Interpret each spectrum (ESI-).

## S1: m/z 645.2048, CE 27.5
strong (>30%): 447.151 [C19H27O12-]
medium (5-30%): 135.045 [C8H7O2-] 89.024 [C3H5O3-] 99.009 [C4H3O3-] 191.056 [C7H11O6-] 315.109 [C14H19O8-] 71.014 [C3H3O2-] 59.014 [C2H3O2-] 101.024 [C4H5O3-] 113.024 [C5H5O3-]
ID: Tentative composition C28H37O17-.

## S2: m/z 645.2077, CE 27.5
strong (>30%): 96.960 [HO4S-]
weak (<5%): 191.056
ID: [M-H]- of C26H46O12S3; a weak lead is CC(CCCCCOS(=O)(=O)O)C1CCC2C3C(OS(=O)(=O)O)CC4CC(OS(=O)(=O)O)CCC4(C)C3CCC12C or something close to it.
Structure candidates for C26H46O12S3 [M-H]-, most likely first: 0.41 CC(CCCCCOS(=O)(=O)O)C1CCC2C3C(OS(=O)(=O)O)CC4CC(OS(=O)(=O)O)CCC4(C)C3CCC12C; 0.22 CCC1C(OS(=O)(=O)O)C2C3CCC(C(C)CCCOS(=O)(=O)O)C3(C)CCC2C2(C)CCC(OS(=O)(=O)O)CC12; 0.05 CC(C)CCC(C)C1CCC2C3CC(OS(=O)(=O)O)C4CC(S(=O)OOO)C(OSOOO)CC4(C)C3CCC12C; 0.32 other

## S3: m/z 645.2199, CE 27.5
strong (>30%): 265.072 [C13H13O6-]
medium (5-30%): 165.056 [C9H9O3-] 211.062 [C10H11O5-] 283.083 [C13H15O7-] 150.032 [C8H6O3-•] 315.088 [C17H15O6-] 71.014 [C3H3O2-] 149.061 [C9H9O2-] 59.014 [C2H3O2-] 193.051 [C10H9O4-]
ID: Tentative composition C32H37O14-.

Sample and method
Species named by the depositors: Coptis chinensis
Mass spectrometer: Q Exactive
Title: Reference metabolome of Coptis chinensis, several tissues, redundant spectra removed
